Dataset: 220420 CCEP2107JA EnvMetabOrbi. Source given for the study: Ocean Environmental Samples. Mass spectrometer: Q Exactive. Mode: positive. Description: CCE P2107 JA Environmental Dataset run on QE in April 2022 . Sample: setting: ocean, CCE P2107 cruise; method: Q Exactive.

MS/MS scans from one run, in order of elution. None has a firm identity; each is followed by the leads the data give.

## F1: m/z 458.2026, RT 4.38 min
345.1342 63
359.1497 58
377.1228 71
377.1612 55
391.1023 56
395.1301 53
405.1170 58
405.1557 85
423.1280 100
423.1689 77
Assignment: Likely formula C21H28O10 ([M+NH4]+, ion C21H32NO10+).

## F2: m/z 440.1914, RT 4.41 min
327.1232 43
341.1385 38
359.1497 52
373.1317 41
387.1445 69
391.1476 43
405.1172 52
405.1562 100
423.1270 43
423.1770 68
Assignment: Formula: undetermined. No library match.

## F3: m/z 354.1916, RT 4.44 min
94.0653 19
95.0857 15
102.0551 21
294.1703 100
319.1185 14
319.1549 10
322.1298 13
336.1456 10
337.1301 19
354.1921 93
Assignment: Tentative composition C18H28NO6+. Estimated probability 0.76.
Peak formulas, by exact mass: 354.1921 C18H28NO6+ (precursor); 319.1549 C18H23O5+ (H2O + NH3 lost); 294.1703 C16H24NO4+ (C2H4O2 lost); 102.0551 C4H8NO2+; 95.0857 C7H11+; 94.0653 C6H8N+

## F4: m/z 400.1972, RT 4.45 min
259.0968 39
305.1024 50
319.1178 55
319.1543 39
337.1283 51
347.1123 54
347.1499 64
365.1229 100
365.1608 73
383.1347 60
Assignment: Likely formula C19H26O8 ([M+NH4]+, ion C19H30NO8+). Estimated probability 0.93.
Peak formulas, by exact mass: 365.1608 C19H25O7+ (H2O + NH3 lost); 347.1499 C19H23O6+ (2 H2O + NH3 lost); 337.1283 C17H21O7+ (C2H9NO lost); 319.1543 C18H23O5+ (CH7NO3 lost); 319.1178 C17H19O6+ (C2H11NO2 lost); 305.1024 C16H17O6+ (C3H13NO2 lost)

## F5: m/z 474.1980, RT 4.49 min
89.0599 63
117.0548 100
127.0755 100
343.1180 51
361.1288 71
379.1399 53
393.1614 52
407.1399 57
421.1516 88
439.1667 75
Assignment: Tentative composition C21H32NO11+. Estimated probability 0.53.
Peak formulas, by exact mass: 379.1399 C19H23O8+ (C2H9NO3 lost); 361.1288 C19H21O7+; 343.1180 C19H19O6+; 127.0755 C7H11O2+; 117.0548 C5H9O3+; 89.0599 C4H9O2+

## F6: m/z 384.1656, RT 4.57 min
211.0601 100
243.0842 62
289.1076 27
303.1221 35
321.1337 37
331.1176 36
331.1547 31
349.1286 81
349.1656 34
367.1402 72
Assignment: Likely formula C18H22O8 ([M+NH4]+, ion C18H26NO8+). Estimated probability 0.84.
Peak formulas, by exact mass: 367.1402 C18H23O8+ (NH3 lost); 349.1286 C18H21O7+ (H2O + NH3 lost); 331.1176 C18H19O6+ (2 H2O + NH3 lost); 321.1337 C17H21O6+ (CH5NO2 lost); 303.1221 C17H19O5+ (CH7NO3 lost); 289.1076 C16H17O5+ (C2H9NO3 lost); 211.0601 C10H11O5+

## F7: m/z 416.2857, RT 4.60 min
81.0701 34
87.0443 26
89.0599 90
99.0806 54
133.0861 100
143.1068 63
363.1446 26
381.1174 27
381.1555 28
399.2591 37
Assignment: Likely formula C18H38O9 ([M+NH4]+, ion C18H42NO9+).

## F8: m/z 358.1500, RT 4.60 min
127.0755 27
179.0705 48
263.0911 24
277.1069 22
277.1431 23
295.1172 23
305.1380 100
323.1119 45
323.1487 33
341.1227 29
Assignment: Likely formula C16H20O8 ([M+NH4]+, ion C16H24NO8+). Estimated probability 0.97.
Peak formulas, by exact mass: 341.1227 C16H21O8+ (NH3 lost); 295.1172 C15H19O6+ (CH5NO2 lost); 277.1069 C15H17O5+ (CH7NO3 lost); 263.0911 C14H15O5+ (C2H9NO3 lost); 179.0705 C10H11O3+; 127.0755 C7H11O2+

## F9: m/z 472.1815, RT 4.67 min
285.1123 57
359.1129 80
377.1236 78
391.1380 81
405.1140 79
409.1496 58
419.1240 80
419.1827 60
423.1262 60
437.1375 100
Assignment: Likely formula C21H26O11 ([M+NH4]+, ion C21H30NO11+). Estimated probability 0.98.
Peak formulas, by exact mass: 409.1496 C20H25O9+ (CH5NO2 lost); 377.1236 C19H21O8+ (C2H9NO3 lost); 359.1129 C19H19O7+

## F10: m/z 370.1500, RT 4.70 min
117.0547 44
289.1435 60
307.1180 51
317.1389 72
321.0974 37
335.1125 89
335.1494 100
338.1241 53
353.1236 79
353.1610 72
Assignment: Composition C17H24NO8+; not identified further. Estimated probability 0.99.
Peak formulas, by exact mass: 353.1236 C17H21O8+ (NH3 lost); 338.1241 C16H20NO7+ (CH4O lost); 335.1125 C17H19O7+ (H2O + NH3 lost); 321.0974 C16H17O7+ (CH7NO lost); 307.1180 C16H19O6+ (CH5NO2 lost); 117.0547 C5H9O3+

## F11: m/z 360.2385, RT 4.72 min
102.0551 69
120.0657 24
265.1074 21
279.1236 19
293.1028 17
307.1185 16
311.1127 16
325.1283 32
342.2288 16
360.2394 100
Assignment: Tentative composition C18H34NO6+. A better scan would help confirm this.

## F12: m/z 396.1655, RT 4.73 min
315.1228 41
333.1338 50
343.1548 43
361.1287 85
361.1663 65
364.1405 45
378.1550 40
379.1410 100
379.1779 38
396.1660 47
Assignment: Composition C19H26NO8+; not identified further. Estimated probability 0.99.
Peak formulas, by exact mass: 396.1660 C19H26NO8+ (precursor); 378.1550 C19H24NO7+ (H2O lost); 364.1405 C18H22NO7+ (CH4O lost); 361.1287 C19H21O7+ (H2O + NH3 lost); 333.1338 C18H21O6+ (CH5NO2 lost); 315.1228 C18H19O5+ (CH7NO3 lost)

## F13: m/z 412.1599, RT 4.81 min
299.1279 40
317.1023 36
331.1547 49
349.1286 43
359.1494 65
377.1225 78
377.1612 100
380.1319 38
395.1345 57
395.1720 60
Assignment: Composition C19H26NO9+; not identified further. Estimated probability 0.94.
Peak formulas, by exact mass: 395.1345 C19H23O9+ (NH3 lost); 377.1225 C19H21O8+ (H2O + NH3 lost); 349.1286 C18H21O7+ (CH5NO2 lost); 317.1023 C17H17O6+ (C2H9NO3 lost); 299.1279 C18H19O4+

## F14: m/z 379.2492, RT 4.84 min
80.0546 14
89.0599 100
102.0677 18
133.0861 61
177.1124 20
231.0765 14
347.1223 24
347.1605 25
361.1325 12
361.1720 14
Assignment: Tentative composition C22H35O5+. A better scan would help confirm this. Estimated probability 0.70.

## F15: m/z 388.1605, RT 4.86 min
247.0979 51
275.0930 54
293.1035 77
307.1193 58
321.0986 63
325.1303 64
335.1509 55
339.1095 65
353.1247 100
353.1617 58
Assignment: Likely formula C17H22O9 ([M+NH4]+, ion C17H26NO9+).

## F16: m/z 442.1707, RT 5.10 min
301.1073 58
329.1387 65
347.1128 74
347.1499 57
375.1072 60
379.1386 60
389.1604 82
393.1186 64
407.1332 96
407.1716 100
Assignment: Likely formula C20H24O10 ([M+NH4]+, ion C20H28NO10+). Estimated probability 0.97.
Peak formulas, by exact mass: 407.1332 C20H23O9+ (H2O + NH3 lost); 393.1186 C19H21O9+ (CH7NO lost); 379.1386 C19H23O8+ (CH5NO2 lost); 375.1072 C19H19O8+ (CH9NO2 lost); 347.1499 C19H23O6+ (CH5NO4 lost); 347.1128 C18H19O7+ (C2H9NO3 lost); 329.1387 C19H21O5+; 301.1073 C17H17O5+

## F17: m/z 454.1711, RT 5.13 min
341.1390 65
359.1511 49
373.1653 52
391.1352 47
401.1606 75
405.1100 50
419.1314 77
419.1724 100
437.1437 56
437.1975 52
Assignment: Tentative composition C21H28NO10+. Estimated probability 0.69.
Peak formulas, by exact mass: 437.1437 C21H25O10+ (NH3 lost); 341.1390 C20H21O5+

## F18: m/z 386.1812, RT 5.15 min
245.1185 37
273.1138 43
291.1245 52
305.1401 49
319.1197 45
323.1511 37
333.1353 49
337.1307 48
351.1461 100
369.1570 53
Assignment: Composition C18H28NO8+; not identified further. A better scan would help confirm this.

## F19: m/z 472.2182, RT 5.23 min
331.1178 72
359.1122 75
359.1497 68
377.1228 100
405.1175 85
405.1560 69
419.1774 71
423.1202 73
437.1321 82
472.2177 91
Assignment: Likely formula C22H30O10 ([M+NH4]+, ion C22H34NO10+).

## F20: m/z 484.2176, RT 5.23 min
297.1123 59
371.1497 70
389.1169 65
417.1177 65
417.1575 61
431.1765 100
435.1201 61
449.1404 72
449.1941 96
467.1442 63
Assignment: Composition C23H34NO10+; not identified further. Much of the strong signal is not assigned to this ion.

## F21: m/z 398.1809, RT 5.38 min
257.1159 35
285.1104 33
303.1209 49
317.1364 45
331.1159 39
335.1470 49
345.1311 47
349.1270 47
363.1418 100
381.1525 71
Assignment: Composition C19H28NO8+; not identified further. A better scan would help confirm this.

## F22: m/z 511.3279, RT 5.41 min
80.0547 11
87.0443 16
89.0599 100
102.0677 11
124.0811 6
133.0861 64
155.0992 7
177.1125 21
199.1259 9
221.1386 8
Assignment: By mass alone: 133.0861 C6H13O3+, 89.0599 C4H9O2+, 87.0443 C4H7O2+. Commonly read as 133.0861 (polyethylene glycol unit), 89.0599 (polyethylene glycol unit), though other structures fit. Candidate ion formulas, none certain: C28H47O8+, score 0.24. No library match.

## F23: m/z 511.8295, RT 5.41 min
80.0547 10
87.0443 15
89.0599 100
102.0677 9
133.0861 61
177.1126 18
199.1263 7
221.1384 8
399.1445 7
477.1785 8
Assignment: By mass alone: 133.0861 C6H13O3+, 89.0599 C4H9O2+, 87.0443 C4H7O2+. Commonly read as 133.0861 (polyethylene glycol unit), 89.0599 (polyethylene glycol unit), though other structures fit. Formula: undetermined. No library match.

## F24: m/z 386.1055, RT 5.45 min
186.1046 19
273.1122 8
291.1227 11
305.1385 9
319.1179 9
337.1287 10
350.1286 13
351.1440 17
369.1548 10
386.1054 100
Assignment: Neutral losses: HCl to 350.1286. Formula: undetermined. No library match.

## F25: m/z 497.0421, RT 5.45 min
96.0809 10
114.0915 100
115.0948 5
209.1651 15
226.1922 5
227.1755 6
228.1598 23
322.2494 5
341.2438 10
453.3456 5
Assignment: By mass alone: 114.0915 C6H12NO+, 96.0809 C6H10N+. Formula: undetermined. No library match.

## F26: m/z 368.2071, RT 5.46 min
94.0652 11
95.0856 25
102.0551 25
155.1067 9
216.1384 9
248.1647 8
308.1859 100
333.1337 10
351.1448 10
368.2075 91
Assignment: Likely formula C19H29NO6 ([M+H]+, ion C19H30NO6+). Estimated probability 0.80.
Peak formulas, by exact mass: 368.2075 C19H30NO6+ (precursor); 308.1859 C17H26NO4+ (C2H4O2 lost); 248.1647 C15H22NO2+; 216.1384 C14H18NO+; 155.1067 C9H15O2+; 102.0551 C4H8NO2+; 95.0856 C7H11+; 94.0652 C6H8N+

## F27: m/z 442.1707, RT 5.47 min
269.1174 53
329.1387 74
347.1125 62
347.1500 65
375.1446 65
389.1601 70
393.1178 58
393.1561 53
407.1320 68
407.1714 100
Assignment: Likely formula C20H24O10 ([M+NH4]+, ion C20H28NO10+). Estimated probability 0.98.
Peak formulas, by exact mass: 393.1178 C19H21O9+ (CH7NO lost); 347.1500 C19H23O6+ (CH5NO4 lost); 347.1125 C18H19O7+ (C2H9NO3 lost); 329.1387 C19H21O5+; 269.1174 C17H17O3+

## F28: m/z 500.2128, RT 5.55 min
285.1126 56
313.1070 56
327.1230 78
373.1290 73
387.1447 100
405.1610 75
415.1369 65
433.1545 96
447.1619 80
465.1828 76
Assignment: Tentative composition C23H34NO11+.

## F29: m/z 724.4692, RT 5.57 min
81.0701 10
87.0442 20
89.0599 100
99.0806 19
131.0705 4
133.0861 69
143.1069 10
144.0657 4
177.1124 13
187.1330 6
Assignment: Tentative composition C32H70NO16+. Estimated probability 0.59.
Peak formulas, by exact mass: 187.1330 C10H19O3+; 177.1124 C8H17O4+; 143.1069 C8H15O2+; 133.0861 C6H13O3+; 131.0705 C6H11O3+; 99.0806 C6H11O+; 89.0599 C4H9O2+; 87.0442 C4H7O2+; 81.0701 C6H9+
Candidates for C32H66O16 [M+NH4]+, with the chance of each: OCCOCCOCCOCCOCCOCCOCCOCCCCOCCOCCOCCOCCOCCOCCOCCO (in silico) (0.11); CCOCCOCCOCCOCCOCCOCCOCCOCCOCCOCCOCCOCCOCCOCCOCCO (0.04); something else (0.85)

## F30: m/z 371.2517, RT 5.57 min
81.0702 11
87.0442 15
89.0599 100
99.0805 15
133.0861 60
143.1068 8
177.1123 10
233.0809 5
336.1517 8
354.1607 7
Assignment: By mass alone: 143.1068 C8H15O2+, 133.0861 C6H13O3+, 99.0805 C6H11O+, 89.0599 C4H9O2+, 87.0442 C4H7O2+, 81.0702 C6H9+. Commonly read as 133.0861 (polyethylene glycol unit), 89.0599 (polyethylene glycol unit), though other structures fit. Formula: undetermined. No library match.

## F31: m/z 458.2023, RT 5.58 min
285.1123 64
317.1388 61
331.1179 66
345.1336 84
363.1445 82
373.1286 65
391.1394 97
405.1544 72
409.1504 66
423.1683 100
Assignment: Likely formula C21H28O10 ([M+NH4]+, ion C21H32NO10+). Estimated probability 0.97.
Peak formulas, by exact mass: 409.1504 C20H25O9+ (CH7NO lost); 405.1544 C21H25O8+ (2 H2O + NH3 lost); 391.1394 C20H23O8+ (CH9NO2 lost); 373.1286 C20H21O7+ (CH11NO3 lost); 363.1445 C19H23O7+ (C2H9NO3 lost); 345.1336 C19H21O6+; 331.1179 C18H19O6+; 317.1388 C18H21O5+

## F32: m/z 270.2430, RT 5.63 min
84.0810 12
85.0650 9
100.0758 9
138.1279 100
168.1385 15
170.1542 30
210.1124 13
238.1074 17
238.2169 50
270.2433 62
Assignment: Likely formula C16H31NO2 ([M+H]+, ion C16H32NO2+). Estimated probability 0.83.
Peak formulas, by exact mass: 270.2433 C16H32NO2+ (precursor); 238.2169 C15H28NO+ (CH4O lost); 170.1542 C10H20NO+; 168.1385 C10H18NO+; 138.1279 C9H16N+; 100.0758 C5H10NO+; 85.0650 C5H9O+; 84.0810 C5H10N+

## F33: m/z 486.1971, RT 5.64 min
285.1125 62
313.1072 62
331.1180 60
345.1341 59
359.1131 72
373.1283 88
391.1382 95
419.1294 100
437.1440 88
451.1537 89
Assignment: Composition C22H32NO11+; not identified further. Estimated probability 0.99.
Peak formulas, by exact mass: 437.1440 C21H25O10+ (CH7NO lost); 391.1382 C20H23O8+ (C2H9NO3 lost); 373.1283 C20H21O7+; 359.1131 C19H19O7+; 345.1341 C19H21O6+

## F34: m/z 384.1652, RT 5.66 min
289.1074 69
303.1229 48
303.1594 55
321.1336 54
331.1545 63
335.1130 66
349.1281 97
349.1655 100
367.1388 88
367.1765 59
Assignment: Composition C18H26NO8+; not identified further. Estimated probability 0.99.
Peak formulas, by exact mass: 367.1388 C18H23O8+ (NH3 lost); 349.1281 C18H21O7+ (H2O + NH3 lost); 335.1130 C17H19O7+ (CH7NO lost); 321.1336 C17H21O6+ (CH5NO2 lost); 303.1229 C17H19O5+ (CH7NO3 lost); 289.1074 C16H17O5+ (C2H9NO3 lost)
